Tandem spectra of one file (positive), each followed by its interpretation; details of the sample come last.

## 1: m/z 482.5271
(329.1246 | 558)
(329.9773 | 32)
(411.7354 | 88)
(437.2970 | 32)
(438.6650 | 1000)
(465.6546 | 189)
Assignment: The ion is C32H68NO+. This scan alone may not settle the call. RT 4229 s.

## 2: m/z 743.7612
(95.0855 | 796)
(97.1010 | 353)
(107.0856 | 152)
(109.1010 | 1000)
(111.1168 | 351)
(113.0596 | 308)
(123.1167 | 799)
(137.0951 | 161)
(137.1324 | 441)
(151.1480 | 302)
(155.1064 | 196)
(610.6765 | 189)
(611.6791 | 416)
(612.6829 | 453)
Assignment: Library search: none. Formula: undetermined. By mass alone: 151.1480 C11H19+, 137.1324 C10H17+, 123.1167 C9H15+, 111.1168 C8H15+, 109.1010 C8H13+, 107.0856 C8H11+, 97.1010 C7H13+, 95.0855 C7H11+. RT 4229 s.

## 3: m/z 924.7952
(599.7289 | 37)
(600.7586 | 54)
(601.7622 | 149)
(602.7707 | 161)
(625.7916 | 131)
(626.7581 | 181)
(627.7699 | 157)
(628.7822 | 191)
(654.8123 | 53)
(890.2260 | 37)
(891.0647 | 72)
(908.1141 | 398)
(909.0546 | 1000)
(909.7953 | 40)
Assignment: Ion formula probably C59H106NO6+. This scan alone may not settle the call. Much of the strong signal is not assigned to this ion. RT 4231 s.

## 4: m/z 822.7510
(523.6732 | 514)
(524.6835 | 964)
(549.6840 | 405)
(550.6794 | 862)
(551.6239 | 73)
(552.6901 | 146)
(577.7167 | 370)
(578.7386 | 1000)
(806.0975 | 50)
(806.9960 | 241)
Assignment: The ion is C51H100NO6+. This scan alone may not settle the call. RT 4234 s.

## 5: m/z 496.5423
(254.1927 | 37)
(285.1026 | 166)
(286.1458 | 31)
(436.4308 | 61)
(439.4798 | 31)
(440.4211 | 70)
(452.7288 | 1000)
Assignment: The ion is C33H70NO+. This scan alone may not settle the call. RT 4234 s.

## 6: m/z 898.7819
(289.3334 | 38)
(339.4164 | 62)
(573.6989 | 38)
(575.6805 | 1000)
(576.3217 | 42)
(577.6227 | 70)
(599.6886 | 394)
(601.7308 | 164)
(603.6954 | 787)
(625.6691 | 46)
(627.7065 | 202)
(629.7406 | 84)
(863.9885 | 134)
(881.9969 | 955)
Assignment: Ion formula probably C57H104NO6+. RT 4236 s.

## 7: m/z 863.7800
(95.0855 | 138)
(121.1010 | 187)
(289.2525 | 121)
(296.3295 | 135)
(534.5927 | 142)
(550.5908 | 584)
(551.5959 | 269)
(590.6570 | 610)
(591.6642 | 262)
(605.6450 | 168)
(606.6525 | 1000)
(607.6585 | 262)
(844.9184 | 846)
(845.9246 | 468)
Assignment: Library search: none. Formula: undetermined. By mass alone: 121.1010 C9H13+, 95.0855 C7H11+. RT 4240 s.

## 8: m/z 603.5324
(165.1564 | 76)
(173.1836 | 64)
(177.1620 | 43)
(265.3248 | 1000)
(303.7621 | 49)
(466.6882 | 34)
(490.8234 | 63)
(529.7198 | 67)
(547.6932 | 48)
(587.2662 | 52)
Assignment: Ion formula probably C39H71O4+. This scan alone may not settle the call. RT 4246 s.

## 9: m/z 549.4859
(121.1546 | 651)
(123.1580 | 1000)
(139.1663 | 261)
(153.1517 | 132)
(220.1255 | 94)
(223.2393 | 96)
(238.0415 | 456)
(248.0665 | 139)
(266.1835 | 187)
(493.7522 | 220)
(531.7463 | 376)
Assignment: The ion is C35H65O4+. This scan alone may not settle the call. RT 4248 s.

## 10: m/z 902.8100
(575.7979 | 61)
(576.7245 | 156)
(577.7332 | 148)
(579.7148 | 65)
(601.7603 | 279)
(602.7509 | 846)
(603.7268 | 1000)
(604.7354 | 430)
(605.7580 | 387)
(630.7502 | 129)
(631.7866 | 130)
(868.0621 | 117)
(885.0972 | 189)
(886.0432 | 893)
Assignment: Ion formula probably C57H108NO6+. This scan alone may not settle the call. RT 4250 s.

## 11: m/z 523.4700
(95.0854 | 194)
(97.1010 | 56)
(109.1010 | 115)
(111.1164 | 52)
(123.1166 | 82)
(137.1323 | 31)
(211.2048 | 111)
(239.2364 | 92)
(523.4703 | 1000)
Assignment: Ion formula probably C33H63O4+. RT 4251 s.
Peak formulas, by exact mass: 95.0854 = C7H11+ | 97.1010 = C7H13+ | 109.1010 = C8H13+ | 111.1164 = C8H15+ | 123.1166 = C9H15+ | 137.1323 = C10H17+ | 211.2048 = C14H27O+ | 239.2364 = C16H31O+ | 523.4703 = C33H63O4+ precursor

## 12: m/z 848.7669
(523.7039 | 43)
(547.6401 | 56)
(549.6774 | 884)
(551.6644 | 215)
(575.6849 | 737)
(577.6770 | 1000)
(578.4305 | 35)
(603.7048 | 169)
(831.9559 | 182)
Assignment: Ion formula probably C53H102NO6+. RT 4253 s.

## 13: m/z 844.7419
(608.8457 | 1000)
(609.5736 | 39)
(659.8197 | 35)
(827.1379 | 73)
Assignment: Ion formula probably C53H98NO6+. This scan alone may not settle the call. Much of the strong signal is not assigned to this ion. RT 4254 s.

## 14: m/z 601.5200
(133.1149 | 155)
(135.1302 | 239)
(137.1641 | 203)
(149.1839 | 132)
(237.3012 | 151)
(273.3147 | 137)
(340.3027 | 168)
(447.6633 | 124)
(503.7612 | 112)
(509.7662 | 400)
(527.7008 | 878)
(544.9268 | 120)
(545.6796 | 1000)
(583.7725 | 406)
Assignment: Ion formula probably C39H69O4+. This scan alone may not settle the call. RT 4257 s.

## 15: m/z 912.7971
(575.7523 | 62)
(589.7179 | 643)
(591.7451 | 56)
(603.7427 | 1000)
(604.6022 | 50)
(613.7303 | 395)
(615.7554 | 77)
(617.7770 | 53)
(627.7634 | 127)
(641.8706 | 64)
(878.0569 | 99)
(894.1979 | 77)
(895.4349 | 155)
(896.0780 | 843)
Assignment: Ion formula probably C58H106NO6+. RT 4259 s.

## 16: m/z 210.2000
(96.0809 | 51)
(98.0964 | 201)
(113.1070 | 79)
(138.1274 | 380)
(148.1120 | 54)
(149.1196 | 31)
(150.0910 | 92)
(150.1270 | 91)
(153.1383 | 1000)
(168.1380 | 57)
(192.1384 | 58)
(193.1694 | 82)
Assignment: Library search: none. Formula: undetermined. RT 4259 s.

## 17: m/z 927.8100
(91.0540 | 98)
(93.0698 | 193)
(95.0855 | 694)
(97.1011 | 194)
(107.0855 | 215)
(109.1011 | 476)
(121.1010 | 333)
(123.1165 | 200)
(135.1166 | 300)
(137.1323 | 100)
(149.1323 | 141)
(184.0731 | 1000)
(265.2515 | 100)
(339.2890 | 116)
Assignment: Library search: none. Formula: undetermined. By mass alone: 149.1323 C11H17+, 137.1323 C10H17+, 135.1166 C10H15+, 123.1165 C9H15+, 121.1010 C9H13+, 109.1011 C8H13+, 107.0855 C8H11+, 97.1011 C7H13+, 95.0855 C7H11+, 93.0698 C7H9+, 91.0540 C7H7+. RT 4259 s.

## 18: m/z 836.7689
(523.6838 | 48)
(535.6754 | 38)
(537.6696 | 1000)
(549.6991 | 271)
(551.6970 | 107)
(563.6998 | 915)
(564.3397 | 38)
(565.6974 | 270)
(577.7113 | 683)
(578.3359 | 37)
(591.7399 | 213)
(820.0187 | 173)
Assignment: The ion is C52H102NO6+. This scan alone may not settle the call. RT 4260 s.

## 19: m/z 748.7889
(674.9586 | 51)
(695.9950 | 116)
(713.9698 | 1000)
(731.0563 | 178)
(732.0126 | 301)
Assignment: Ion formula probably C50H102NO2+. This scan alone may not settle the call. Much of the strong signal is not assigned to this ion. RT 4261 s.

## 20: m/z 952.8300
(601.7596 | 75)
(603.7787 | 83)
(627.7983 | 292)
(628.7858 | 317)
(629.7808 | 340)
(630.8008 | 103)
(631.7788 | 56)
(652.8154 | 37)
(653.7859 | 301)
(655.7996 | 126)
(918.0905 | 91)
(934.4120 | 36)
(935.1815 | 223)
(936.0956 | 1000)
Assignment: Ion formula probably C61H110NO6+. This scan alone may not settle the call. RT 4271 s.

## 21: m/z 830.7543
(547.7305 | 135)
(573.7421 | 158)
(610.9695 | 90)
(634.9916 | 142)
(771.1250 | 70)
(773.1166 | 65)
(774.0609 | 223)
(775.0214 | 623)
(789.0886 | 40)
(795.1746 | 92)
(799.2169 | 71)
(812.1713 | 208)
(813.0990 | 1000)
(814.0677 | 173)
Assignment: Ion formula probably C53H100NO5+. This scan alone may not settle the call. Much of the strong signal is not assigned to this ion. RT 4273 s.

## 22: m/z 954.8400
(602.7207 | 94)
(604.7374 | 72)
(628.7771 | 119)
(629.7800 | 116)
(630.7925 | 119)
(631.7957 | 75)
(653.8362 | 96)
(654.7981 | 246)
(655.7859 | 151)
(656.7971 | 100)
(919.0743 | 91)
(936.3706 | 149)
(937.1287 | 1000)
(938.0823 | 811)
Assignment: Ion formula probably C61H112NO6+. This scan alone may not settle the call. Much of the strong signal is not assigned to this ion. RT 4275 s.

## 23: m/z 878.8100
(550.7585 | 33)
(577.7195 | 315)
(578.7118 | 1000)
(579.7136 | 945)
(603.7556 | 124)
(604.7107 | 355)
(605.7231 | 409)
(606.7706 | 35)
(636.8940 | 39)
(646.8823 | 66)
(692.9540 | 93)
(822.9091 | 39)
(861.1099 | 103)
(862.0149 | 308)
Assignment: Ion formula probably C55H106NO6+. The selected precursor is its M+2 isotope peak. RT 4281 s.

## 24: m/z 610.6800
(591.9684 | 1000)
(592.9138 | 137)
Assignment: Likely inorganic or metal-containing ion. This scan alone may not settle the call. RT 4283 s.

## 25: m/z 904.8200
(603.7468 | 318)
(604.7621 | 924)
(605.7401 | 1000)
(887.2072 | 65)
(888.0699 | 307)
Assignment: Ion formula probably C57H108NO6+. The selected precursor is its M+2 isotope peak. RT 4283 s.

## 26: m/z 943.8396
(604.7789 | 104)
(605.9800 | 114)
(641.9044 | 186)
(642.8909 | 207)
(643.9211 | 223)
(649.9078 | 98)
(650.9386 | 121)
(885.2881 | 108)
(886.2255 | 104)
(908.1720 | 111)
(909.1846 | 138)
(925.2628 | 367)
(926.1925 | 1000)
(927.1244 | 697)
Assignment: Ion formula probably C59H111N2O6+. Another ion of the same compound would help confirm this. Much of the strong signal is not assigned to this ion. RT 4289 s.

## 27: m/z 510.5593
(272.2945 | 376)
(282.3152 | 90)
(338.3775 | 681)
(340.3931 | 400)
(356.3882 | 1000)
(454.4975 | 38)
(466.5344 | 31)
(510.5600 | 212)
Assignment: Ion C34H72NO+, likely [M]+ of C34H72NO; structure open. RT 4292 s.
Structure candidates for C34H72NO [M]+, most likely first: CCCCCCCCCCCCCCCCC[N+](CCO)(CCCC)CCCCCCCCCCC (in silico), p=0.14 | not listed, p=0.86
Peak formulas, by exact mass: 272.2945 = C17H38NO+ | 282.3152 = C19H40N+ | 338.3775 = C23H48N+ | 340.3931 = C23H50N+ | 356.3882 = C23H50NO+ | 510.5600 = C34H72NO+ precursor

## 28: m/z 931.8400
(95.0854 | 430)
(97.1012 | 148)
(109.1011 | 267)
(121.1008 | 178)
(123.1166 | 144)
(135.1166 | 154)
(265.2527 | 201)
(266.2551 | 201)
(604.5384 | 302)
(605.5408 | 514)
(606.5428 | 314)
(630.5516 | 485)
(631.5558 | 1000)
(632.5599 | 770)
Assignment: Ion formula probably C58H111N2O6+. Another ion of the same compound would help confirm this. RT 4296 s.
Peak formulas, by exact mass: 95.0854 = C7H11+ | 97.1012 = C7H13+ | 109.1011 = C8H13+ | 121.1008 = C9H13+ | 123.1166 = C9H15+ | 135.1166 = C10H15+ | 265.2527 = C18H33O+ | 605.5408 = C38H71NO4+• | 606.5428 = C38H72NO4+ | 631.5558 = C40H73NO4+• | 632.5599 = C40H74NO4+

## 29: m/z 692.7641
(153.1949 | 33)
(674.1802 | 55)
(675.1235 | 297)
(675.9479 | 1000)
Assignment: Likely inorganic or metal-containing ion. This scan alone may not settle the call. RT 4297 s.

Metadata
Organism or sample type: Homo sapiens
Instrument: LTQ Orbitrap Velos
Preparation in this study: MPLEx chloroform/methanol extraction of cell monolayers; lipid (organic) phase analysed by LC-MS/MS on an LTQ Orbitrap Velos, positive mode, HSS T3 column.
Run details: method: lipidomics LC-MS/MS positive mode, HSS T3 column, LTQ Orbitrap Velos; treatment: icMERS-CoV infection; material: primary human airway epithelial cells; time: 0 h
Project: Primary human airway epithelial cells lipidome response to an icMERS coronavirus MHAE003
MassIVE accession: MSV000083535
